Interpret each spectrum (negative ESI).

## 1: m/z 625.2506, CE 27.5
Low abundance [<5%]: [58.0297 83.0137 116.0505 119.0346 149.0249 164.0477 201.1028 209.0823 223.0605]
Less abundant [5-30%]: [70.0296 71.0135 [C3H3O2-] 73.0294 [C3H5O2-] 74.0246 85.0292 [C4H5O2-] 89.0243 [C3H5O3-] 98.0245 101.0242 [C4H5O3-] 113.0243 [C5H5O3-] 116.0352 150.0320 [C8H6O3-•] 161.0454 [C6H9O5-] 165.0556 [C9H9O3-] 238.0848 253.1086 [C13H17O5-] 329.1402 [C19H21O5-] 473.1800 491.1909 533.2012 565.2277]
Abundant [>30%]: [59.0137 [C2H3O2-] 181.0505 [C9H9O4-] 196.0740 [C10H12O4-•] 203.0826 211.0974 [C11H15O4-] 245.0927 581.2241 [C28H37O13-]]
ID: Ion formula probably C30H41O14-. Confidence 0.80.

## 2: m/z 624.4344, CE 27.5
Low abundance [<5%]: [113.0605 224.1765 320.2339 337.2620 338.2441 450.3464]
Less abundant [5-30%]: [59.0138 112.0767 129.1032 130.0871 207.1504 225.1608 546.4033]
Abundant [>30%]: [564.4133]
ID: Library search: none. Candidate ion formulas, none certain: C32H58N5O7- (94% of fragment height). Mass differences fit C2H4O2 to 564.4133. Low-mass fragments fit 129.1032 C6H13N2O-, 112.0767 C6H10NO-, 59.0138 C2H3O2-.

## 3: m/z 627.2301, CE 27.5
Low abundance [<5%]: [161.0245 223.0614]
Less abundant [5-30%]: [59.0138 [C2H3O2-] 150.0321 [C8H6O3-•] 180.0428 194.0579 [C10H10O4-•]]
Abundant [>30%]: [165.0556 [C9H9O3-] 195.0663 [C10H11O4-] 209.0818 [C11H13O4-] 405.1558 [C21H25O8-]]
ID: [M+CH3COO]- of C27H36O13; a weak lead is Citrusin B, COc1cc(C(O)C(CO)Oc2c(OC)cc(C=CCO)cc2OC)ccc1OC1OC(CO)C(O)C(O)C1O or something close to it. Class: Lignan glycosides. Confidence 0.52.
Ranked candidates for C27H36O13 [M+CH3COO]-: Citrusin B, COc1cc(C(O)C(CO)Oc2c(OC)cc(C=CCO)cc2OC)ccc1OC1OC(CO)C(O)C(O)C1O (0.38) | not listed (0.62)

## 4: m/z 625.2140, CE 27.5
Low abundance [<5%]: [83.0138 [C4H3O2-] 85.0293 [C4H5O2-] 89.0242 [C3H5O3-] 113.0242 [C5H5O3-] 119.0497 [C8H7O-] 134.0367 147.0449 [C9H7O2-] 149.0244 [C8H5O3-] 149.0610 [C9H9O2-] 151.0397 [C8H7O3-] 161.0245 [C9H5O3-] 179.0353 [C9H7O4-] 180.0791 [C10H12O3-•] 181.0504 [C9H9O4-] 195.0662 [C10H11O4-] 385.1291 [C21H21O7-] 581.1641 583.1990]
Less abundant [5-30%]: [59.0138 [C2H3O2-] 71.0137 [C3H3O2-] 73.0294 [C3H5O2-] 101.0244 [C4H5O3-] 145.0296 [C9H5O2-] 146.0370 [C9H6O2-•] 161.0609 [C10H9O2-] 162.0322 [C9H6O3-•] 163.0398 [C9H7O3-] 164.0486 [C9H8O3-•] 165.0553 [C9H9O3-] 166.0631 [C9H10O3-•] 177.0556 [C10H9O3-] 179.0712 [C10H11O3-] 225.0766 [C11H13O5-] 269.0833 [C16H13O4-] 284.1065 [C17H16O4-•]]
Abundant [>30%]: [625.2140 [precursor]]
ID: Ion C29H37O15-, likely [M-H]- of C29H38O15; structure open. Confidence 0.75.

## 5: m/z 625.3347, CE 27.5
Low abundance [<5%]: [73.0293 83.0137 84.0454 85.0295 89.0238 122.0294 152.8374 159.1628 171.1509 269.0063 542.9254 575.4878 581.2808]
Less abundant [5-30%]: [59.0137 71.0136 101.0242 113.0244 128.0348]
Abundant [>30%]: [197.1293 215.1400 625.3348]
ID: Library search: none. Candidate ion formulas, none certain: C31H49N2O11- (77% of fragment height). Low-mass fragments fit 113.0244 C5H5O3-, 101.0242 C4H5O3-, 71.0136 C3H3O2-, 59.0137 C2H3O2-.

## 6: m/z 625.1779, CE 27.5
Low abundance [<5%]: [152.0115 329.1400]
Less abundant [5-30%]: [60.9930 [CHO3-] 89.0242 [C3H5O3-] 167.0346 [C8H7O4-] 373.1293 [C20H21O7-]]
Abundant [>30%]: [88.9880 [C2HO4-]]
ID: Ion C28H33O16-, likely [M-H]- of C28H34O16; structure open. Confidence 0.79.

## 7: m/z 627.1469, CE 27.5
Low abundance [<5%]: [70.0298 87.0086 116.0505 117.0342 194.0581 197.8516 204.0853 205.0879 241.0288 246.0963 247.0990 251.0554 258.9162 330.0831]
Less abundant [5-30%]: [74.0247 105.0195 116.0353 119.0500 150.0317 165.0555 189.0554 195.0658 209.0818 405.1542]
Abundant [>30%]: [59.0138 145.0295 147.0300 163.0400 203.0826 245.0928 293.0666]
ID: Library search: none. No confident formula. Low-mass fragments fit 147.0300 C5H7O5-, 119.0500 C8H7O-, 116.0353 C4H6NO3-, 105.0195 C3H5O4-, 74.0247 C2H4NO2-, 59.0138 C2H3O2-. Possible markers: 74.0247 (glycinate).

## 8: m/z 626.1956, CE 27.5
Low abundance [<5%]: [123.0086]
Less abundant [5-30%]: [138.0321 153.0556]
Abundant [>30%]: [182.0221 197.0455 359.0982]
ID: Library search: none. No confident formula. Low-mass fragments fit 153.0556 C8H9O3-.

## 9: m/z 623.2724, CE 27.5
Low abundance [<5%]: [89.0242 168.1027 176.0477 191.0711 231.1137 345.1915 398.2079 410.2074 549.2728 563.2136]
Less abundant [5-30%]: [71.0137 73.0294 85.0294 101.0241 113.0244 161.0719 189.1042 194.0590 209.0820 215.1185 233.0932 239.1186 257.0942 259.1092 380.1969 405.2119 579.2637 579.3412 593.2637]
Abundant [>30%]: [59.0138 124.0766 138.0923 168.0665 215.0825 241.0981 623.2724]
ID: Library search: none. Candidate ion formulas, none certain: C32H39N4O9- (97% of fragment height). Mass differences fit CH2O to 593.2637. Low-mass fragments fit 161.0719 C9H9N2O-, 138.0923 C8H12NO-, 124.0766 C7H10NO-, 113.0244 C5H5O3-, 101.0241 C4H5O3-, 85.0294 C4H5O2-, 73.0294 C3H5O2-, 71.0137 C3H3O2-, 59.0138 C2H3O2-. Possible markers: 113.0244 (hexuronic acid or hexose fragment).

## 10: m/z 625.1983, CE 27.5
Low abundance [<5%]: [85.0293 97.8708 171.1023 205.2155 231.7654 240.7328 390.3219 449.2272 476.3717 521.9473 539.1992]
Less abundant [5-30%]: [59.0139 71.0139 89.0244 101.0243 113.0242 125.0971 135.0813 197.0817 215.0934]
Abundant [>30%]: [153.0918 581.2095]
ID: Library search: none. Candidate ion formulas, none certain: C25H37O18- (80% of fragment height). Assuming C25H37O18-: fragments: 581.2095 C24H37O16-, 215.0934 C10H15O5-, 197.0817 C10H13O4-, 171.1023 C9H15O3-, 153.0918 C9H13O2-, 135.0813 C9H11O-, 125.0971 C8H13O-, 113.0242 C5H5O3-, 101.0243 C4H5O3-, 89.0244 C3H5O3-, 71.0139 C3H3O2-, 59.0139 C2H3O2-. Mass differences fit CO2 to 581.2095.

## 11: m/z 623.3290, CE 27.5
Low abundance [<5%]: [115.0764 164.0476 305.1597 380.1985 405.2132 519.3192 579.2630 579.3452]
Less abundant [5-30%]: [57.0344 [C3H5O-] 71.0139 [C3H3O2-] 73.0293 [C3H5O2-] 85.0294 [C4H5O2-] 89.0243 [C3H5O3-] 101.0244 [C4H5O3-] 113.0242 [C5H5O3-] 124.0766 138.0924 161.0448 168.0668 208.0380 215.0824 233.0923 241.0986 593.2592]
Abundant [>30%]: [59.0138 [C2H3O2-] 173.1182 [C9H17O3-] 347.1707 [C16H27O8-]]
ID: Ion formula probably C29H51O14-. Confidence 0.82.

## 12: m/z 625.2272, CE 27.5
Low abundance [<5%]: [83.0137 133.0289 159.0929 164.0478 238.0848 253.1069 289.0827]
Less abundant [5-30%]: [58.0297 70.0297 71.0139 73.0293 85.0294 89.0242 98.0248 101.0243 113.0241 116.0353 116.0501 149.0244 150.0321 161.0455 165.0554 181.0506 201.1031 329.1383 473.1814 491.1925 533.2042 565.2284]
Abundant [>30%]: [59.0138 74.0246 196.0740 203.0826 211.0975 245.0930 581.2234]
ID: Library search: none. No confident formula. Low-mass fragments fit 116.0353 C4H6NO3-, 113.0241 C5H5O3-, 101.0243 C4H5O3-, 98.0248 C4H4NO2-, 89.0242 C3H5O3-, 85.0294 C4H5O2-, 74.0246 C2H4NO2-, 73.0293 C3H5O2-, 71.0139 C3H3O2-, 70.0297 C3H4NO-, 59.0138 C2H3O2-, 58.0297 C2H4NO-. Possible markers: 74.0246 (glycinate).

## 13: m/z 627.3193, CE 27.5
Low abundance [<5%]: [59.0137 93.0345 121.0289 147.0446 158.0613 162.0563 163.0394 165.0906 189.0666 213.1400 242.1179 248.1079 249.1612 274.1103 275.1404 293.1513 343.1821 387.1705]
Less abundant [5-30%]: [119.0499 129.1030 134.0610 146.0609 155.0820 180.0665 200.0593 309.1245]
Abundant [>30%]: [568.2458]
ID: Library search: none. Candidate ion formulas, none certain: C36H43N4O6- (92% of fragment height). Mass differences fit C3H9N to 568.2458. Low-mass fragments fit 134.0610 C8H8NO-.

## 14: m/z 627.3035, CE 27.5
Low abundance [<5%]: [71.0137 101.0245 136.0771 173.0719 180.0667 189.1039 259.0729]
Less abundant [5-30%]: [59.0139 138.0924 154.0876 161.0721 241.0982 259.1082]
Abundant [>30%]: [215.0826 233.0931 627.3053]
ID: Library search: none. No confident formula. Low-mass fragments fit 154.0876 C8H12NO2-, 138.0924 C8H12NO-, 59.0139 C2H3O2-.

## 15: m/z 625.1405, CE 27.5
Low abundance [<5%]: [57.0345 87.0083 135.0450 147.0304 221.0444 239.0318]
Less abundant [5-30%]: [96.9599 107.0501 [C7H7O-] 111.0085 [C5H3O3-] 129.0192 [C5H5O4-] 133.0657 [C9H9O-] 149.0605 [C9H9O2-] 177.0554 [C10H9O3-] 385.0765]
Abundant [>30%]: [85.0294 [C4H5O2-] 179.0347 [C9H7O4-] 205.0352 [C7H9O7-] 223.0459 [C7H11O8-] 239.0562 [C11H11O6-]]
ID: Ion formula probably C27H29O17-. Confidence 0.73.

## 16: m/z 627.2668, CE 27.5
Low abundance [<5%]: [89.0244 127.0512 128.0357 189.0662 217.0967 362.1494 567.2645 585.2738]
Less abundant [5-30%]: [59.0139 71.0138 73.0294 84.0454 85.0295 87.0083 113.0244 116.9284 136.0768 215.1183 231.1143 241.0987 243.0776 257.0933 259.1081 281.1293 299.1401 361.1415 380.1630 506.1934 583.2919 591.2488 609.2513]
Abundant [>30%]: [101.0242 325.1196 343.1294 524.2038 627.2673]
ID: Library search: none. No confident formula. Low-mass fragments fit 136.0768 C8H10NO-, 128.0357 C5H6NO3-, 127.0512 C5H7N2O2-, 113.0244 C5H5O3-, 101.0242 C4H5O3-, 89.0244 C3H5O3-, 85.0295 C4H5O2-, 84.0454 C4H6NO-, 73.0294 C3H5O2-, 71.0138 C3H3O2-, 59.0139 C2H3O2-. Possible markers: 113.0244 (hexuronic acid or hexose fragment).

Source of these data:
Organism listed for the study: Selaginella moellendorffii
Instrument: Q Exactive
Project: Reference metabolome of Selaginella moellendorffii, several tissues, redundant spectra removed
